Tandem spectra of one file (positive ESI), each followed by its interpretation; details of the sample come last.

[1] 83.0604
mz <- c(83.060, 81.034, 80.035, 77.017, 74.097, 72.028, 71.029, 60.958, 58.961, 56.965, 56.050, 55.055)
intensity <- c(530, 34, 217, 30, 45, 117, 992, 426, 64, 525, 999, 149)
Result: Neutral losses: HCN to 56.050. The ion is C4H7N2+. A better scan would help confirm this. Some main peaks are unassigned, so the spectrum may be mixed. RT = 183 s

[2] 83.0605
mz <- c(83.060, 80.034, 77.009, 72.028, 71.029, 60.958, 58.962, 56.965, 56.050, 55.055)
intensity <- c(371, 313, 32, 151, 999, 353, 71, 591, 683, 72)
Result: Neutral losses: HCN to 56.050. The ion is C4H7N2+. A better scan would help confirm this. Some main peaks are unassigned, so the spectrum may be mixed. RT = 173 s

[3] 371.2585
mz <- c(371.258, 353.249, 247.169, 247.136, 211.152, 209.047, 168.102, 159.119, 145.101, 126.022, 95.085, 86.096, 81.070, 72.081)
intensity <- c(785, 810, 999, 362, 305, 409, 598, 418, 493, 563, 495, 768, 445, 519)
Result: Neutral losses: H2O to 353.249. Small ions: 145.101 C11H13+, 95.085 C7H11+, 86.096 C5H12N+, 81.070 C6H9+, 72.081 C4H10N+. No formula scored well. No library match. RT = 188 s

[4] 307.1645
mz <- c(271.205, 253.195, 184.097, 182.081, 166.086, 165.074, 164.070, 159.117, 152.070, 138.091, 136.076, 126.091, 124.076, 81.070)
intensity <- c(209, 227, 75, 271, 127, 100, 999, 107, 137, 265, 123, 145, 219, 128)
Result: Best ion formula, uncertain: C16H23N2O4+. RT = 163 s

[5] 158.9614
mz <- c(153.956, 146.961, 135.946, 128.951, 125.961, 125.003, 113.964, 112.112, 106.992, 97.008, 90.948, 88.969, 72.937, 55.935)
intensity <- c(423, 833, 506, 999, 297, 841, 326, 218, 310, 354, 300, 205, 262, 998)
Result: Likely inorganic or metal-containing ion. RT = 168 s

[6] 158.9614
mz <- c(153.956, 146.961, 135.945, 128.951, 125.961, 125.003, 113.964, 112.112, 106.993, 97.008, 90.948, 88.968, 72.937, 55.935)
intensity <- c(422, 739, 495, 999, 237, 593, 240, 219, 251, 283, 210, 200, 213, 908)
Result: Likely inorganic or metal-containing ion. RT = 179 s

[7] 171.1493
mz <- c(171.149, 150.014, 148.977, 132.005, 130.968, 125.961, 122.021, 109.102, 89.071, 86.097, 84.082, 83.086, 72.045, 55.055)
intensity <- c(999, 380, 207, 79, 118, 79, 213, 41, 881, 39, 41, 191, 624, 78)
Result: [M+H]+ of C9H18N2O; best candidate, uncertain: 3-Cyclohexyl-1,1-dimethylurea, CN(C)C(=O)NC1CCCCC1. RT = 177 s.
Candidates for C9H18N2O [M+H]+, with the chance of each: 0.62 3-Cyclohexyl-1,1-dimethylurea, CN(C)C(=O)NC1CCCCC1 | 0.38 not listed

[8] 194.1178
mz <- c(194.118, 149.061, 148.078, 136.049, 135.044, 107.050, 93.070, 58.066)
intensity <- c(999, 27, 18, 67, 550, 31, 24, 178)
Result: Neutral losses: C3H9N to 135.044. [M]+ of C11H16NO2; a weak lead is (4-carboxyphenyl)methyl-trimethylazanium, C[N+](C)(C)Cc1ccc(C(=O)O)cc1 or something close to it. RT = 164 s.
Candidates for C11H16NO2 [M]+, with the chance of each: 0.49 (4-carboxyphenyl)methyl-trimethylazanium, C[N+](C)(C)Cc1ccc(C(=O)O)cc1 | 0.06 (3-carboxyphenyl)methyl-trimethylazanium, C[N+](C)(C)Cc1cccc(C(=O)O)c1 | 0.45 not listed

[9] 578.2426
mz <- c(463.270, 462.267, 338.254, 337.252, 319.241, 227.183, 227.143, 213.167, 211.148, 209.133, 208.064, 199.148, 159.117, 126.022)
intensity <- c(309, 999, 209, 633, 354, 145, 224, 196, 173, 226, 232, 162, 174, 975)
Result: [M+H-H2O]+ of C26H45NO10S2; a weak lead is 3-Sulfocholyltaurine, CC(CCC(=O)NCCS(=O)(=O)O)C1CCC2C3C(O)CC4CC(OS(=O)(=O)O)CCC4(C)C3CC(O)C12C or something close to it. Likely class: Steroids and steroid derivatives. RT = 189 s.
Candidates, with the chance of each: 0.20 3-Sulfocholyltaurine, CC(CCC(=O)NCCS(=O)(=O)O)C1CCC2C3C(O)CC4CC(OS(=O)(=O)O)CCC4(C)C3CC(O)C12C as [M+H-H2O]+ | 0.07 CC(CCC(=O)NCCS(=O)(=O)O)C1CCC2C3C(OS(=O)(=O)O)CC4CC(O)CCC4(C)C3CC(O)C12C as [M+H-H2O]+ | 0.06 CC(CCC(=O)NCCS(=O)(=O)O)C1CCC2C3C(O)C=C4CC(OS(=O)(=O)O)CCC4(C)C3CCC12C as [M+H]+ | 0.67 not listed

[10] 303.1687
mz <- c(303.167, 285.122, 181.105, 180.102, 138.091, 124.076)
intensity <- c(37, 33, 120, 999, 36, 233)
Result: Best ion formula, uncertain: C17H23N2O3+. RT = 164 s

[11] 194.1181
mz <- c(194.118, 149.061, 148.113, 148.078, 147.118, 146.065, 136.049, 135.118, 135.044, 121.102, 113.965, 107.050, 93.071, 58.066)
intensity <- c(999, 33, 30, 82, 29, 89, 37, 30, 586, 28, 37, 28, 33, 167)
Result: Neutral losses: C3H9N to 135.044. C11H16NO2+; most likely C11H15NO2 as [M+H]+. No structure assigned. RT = 187 s

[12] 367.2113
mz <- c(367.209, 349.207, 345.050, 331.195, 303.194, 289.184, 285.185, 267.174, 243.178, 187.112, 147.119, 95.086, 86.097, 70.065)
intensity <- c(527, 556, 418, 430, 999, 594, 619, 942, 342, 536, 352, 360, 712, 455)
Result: Neutral losses: CH2O2 + H2O to 303.194. Small ions: 95.086 C7H11+, 86.097 C5H12N+, 70.065 C4H8N+. No formula scored well. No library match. RT = 166 s

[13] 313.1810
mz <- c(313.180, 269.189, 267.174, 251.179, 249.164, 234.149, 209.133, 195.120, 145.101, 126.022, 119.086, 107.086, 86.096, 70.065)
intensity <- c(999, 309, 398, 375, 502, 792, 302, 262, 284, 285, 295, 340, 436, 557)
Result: Small ions: 145.101 C11H13+, 119.086 C9H11+, 107.086 C8H11+, 86.096 C5H12N+, 70.065 C4H8N+. No formula scored well. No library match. RT = 158 s

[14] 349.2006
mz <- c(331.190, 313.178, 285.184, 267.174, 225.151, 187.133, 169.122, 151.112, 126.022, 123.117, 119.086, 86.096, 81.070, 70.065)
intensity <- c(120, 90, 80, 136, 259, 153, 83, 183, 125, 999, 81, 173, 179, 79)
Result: Neutral losses: H2O to 331.190. Small ions: 123.117 C9H15+, 119.086 C9H11+, 86.096 C5H12N+, 81.070 C6H9+, 70.065 C4H8N+. No formula scored well. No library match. RT = 162 s

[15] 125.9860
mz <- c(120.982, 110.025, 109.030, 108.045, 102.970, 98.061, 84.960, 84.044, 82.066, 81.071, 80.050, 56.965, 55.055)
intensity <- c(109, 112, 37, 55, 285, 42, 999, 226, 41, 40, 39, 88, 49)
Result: Reads as calcium adduct ion (CaC3H4NO2+). RT = 192 s

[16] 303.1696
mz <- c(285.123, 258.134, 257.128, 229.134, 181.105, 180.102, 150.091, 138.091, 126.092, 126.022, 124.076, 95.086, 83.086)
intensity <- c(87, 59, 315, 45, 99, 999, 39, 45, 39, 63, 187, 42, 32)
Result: Neutral losses: C2H6O to 257.128. Best ion formula, uncertain: C17H23N2O3+. A better scan would help confirm this. RT = 190 s

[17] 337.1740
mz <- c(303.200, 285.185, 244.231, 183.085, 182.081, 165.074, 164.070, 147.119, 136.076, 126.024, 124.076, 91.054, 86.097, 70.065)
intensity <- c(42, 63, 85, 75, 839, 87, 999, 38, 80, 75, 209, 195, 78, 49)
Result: C17H25N2O5+; most likely C17H24N2O5 as [M+H]+. No structure assigned. A better scan would help confirm this. RT = 173 s

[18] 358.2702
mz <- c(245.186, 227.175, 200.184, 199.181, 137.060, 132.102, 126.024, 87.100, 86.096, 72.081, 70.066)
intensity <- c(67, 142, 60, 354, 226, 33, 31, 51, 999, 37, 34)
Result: C18H36N3O4+; most likely C18H35N3O4 as [M+H]+. No structure assigned. RT = 158 s.
Candidates for C18H35N3O4 [M+H]+, with the chance of each: 0.15 Leu-leu-leu, CC(C)CC(N)C(=O)NC(CC(C)C)C(=O)NC(CC(C)C)C(=O)O | 0.04 Ile-Ile-Ile, CCC(C)C(N)C(=O)NC(C(=O)NC(C(=O)O)C(C)CC)C(C)CC | 0.81 not listed

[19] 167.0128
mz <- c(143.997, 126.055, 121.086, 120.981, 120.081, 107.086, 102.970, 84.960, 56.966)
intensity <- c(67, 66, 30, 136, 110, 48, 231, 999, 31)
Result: Reads as calcium adduct ion (CaC5H7N2O2+). A better scan would help confirm this. RT = 170 s

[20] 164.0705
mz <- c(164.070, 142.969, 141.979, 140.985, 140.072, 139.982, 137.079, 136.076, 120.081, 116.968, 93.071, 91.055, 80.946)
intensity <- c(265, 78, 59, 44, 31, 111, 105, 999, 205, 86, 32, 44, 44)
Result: Neutral losses: CO to 136.076, CO2 to 120.081. [M+H-H2O]+ of C9H11NO3; a weak lead is Tyrosine, NC(Cc1ccc(O)cc1)C(=O)O or something close to it. RT = 159 s.
Candidates for C9H11NO3 [M+H-H2O]+, with the chance of each: 0.07 Tyrosine, NC(Cc1ccc(O)cc1)C(=O)O | 0.03 3-Hydroxyphenylalanine, NC(Cc1cccc(O)c1)C(=O)O | 0.90 not listed

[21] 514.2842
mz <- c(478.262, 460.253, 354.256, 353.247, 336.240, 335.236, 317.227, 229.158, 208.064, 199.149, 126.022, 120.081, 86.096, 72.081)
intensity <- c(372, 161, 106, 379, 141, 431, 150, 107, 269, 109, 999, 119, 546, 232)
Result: Neutral losses: 2 H2O to 478.262, 3 H2O to 460.253. C26H44NO7S+; most likely C26H43NO7S as [M+H]+. No structure assigned. Likely class: Steroids and steroid derivatives. RT = 181 s.
Candidates for C26H43NO7S [M+H]+, with the chance of each: 0.11 7-oxo-taurodeoxycholate, CC(CCC(=O)NCCS(=O)(=O)O)C1CCC2C3C(=O)CC4CC(O)CCC4(C)C3CC(O)C12C | 0.06 CC(CCC(=O)NCCS(=O)(=O)O)C1CCC2C3C(=O)C(O)C4CC(O)CCC4(C)C3CCC12C (in silico) | 0.83 not listed

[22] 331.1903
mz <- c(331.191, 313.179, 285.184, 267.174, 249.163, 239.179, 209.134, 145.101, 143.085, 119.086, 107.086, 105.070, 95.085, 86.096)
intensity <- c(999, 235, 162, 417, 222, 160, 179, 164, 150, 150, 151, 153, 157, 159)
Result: Neutral losses: H2O to 313.179, CH2O2 to 285.184, CH2O2 + H2O to 267.174. Small ions: 145.101 C11H13+, 143.085 C11H11+, 119.086 C9H11+, 107.086 C8H11+, 105.070 C8H9+, 95.085 C7H11+, 86.096 C5H12N+. No formula scored well. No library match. RT = 157 s

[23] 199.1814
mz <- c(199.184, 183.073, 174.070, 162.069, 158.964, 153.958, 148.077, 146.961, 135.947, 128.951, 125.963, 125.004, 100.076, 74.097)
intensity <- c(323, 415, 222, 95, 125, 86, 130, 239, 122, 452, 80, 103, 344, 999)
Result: The ion is C11H23N2O+. A better scan would help confirm this. Some main peaks are unassigned, so the spectrum may be mixed. RT = 181 s

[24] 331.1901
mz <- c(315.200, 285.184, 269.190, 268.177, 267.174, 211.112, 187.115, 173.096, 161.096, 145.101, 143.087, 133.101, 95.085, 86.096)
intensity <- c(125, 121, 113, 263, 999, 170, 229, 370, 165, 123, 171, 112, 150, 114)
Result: Neutral losses: CH2O2 to 285.184, CH2O2 + H2O to 267.174. Small ions: 145.101 C11H13+, 133.101 C10H13+, 95.085 C7H11+, 86.096 C5H12N+. No formula scored well. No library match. RT = 168 s

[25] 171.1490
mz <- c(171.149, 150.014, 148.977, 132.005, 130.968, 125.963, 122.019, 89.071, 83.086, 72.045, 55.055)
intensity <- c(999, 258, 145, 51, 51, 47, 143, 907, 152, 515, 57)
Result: [M+H]+ of C9H18N2O; best candidate, uncertain: 3-Cyclohexyl-1,1-dimethylurea, CN(C)C(=O)NC1CCCCC1. Likely class: Organic carbonic acids and derivatives. RT = 188 s.
Candidates for C9H18N2O [M+H]+, with the chance of each: 0.63 3-Cyclohexyl-1,1-dimethylurea, CN(C)C(=O)NC1CCCCC1 | 0.37 not listed

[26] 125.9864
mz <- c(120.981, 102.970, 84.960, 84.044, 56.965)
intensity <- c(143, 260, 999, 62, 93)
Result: Reads as calcium adduct ion (CaC3H4NO2+). RT = 158 s

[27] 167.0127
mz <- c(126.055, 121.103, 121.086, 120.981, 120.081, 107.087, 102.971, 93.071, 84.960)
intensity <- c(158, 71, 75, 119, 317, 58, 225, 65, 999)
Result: Reads as calcium adduct ion (CaC5H7N2O2+). A better scan would help confirm this. RT = 187 s

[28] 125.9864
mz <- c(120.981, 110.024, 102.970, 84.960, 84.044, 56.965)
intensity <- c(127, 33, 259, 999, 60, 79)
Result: Reads as calcium adduct ion (CaC3H4NO2+). RT = 179 s

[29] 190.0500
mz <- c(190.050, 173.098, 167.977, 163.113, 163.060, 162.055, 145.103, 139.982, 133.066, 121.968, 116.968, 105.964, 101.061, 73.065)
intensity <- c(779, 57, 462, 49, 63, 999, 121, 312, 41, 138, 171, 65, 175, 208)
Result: Neutral losses: CO to 162.055. Best ion formula, uncertain: C10H8NO3+. A better scan would help confirm this. RT = 181 s

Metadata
Source: Mus musculus
Mass spectrometer: Q-Exactive
Preparation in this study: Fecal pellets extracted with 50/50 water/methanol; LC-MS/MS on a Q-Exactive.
This injection: cage: 4; material: feces; treatment: room air control; medium: high-fat diet; latitude and longitude as deposited: 32.84 N, 117.26 W; setting: On counter; time: collection 7; genotype: LDLR knockout; extract: 50/50 water/methanol; dose: 8 weeks
Data set: Mouse Fecal Metabolites
Tags: Mouse, Fecal, Feces
Repository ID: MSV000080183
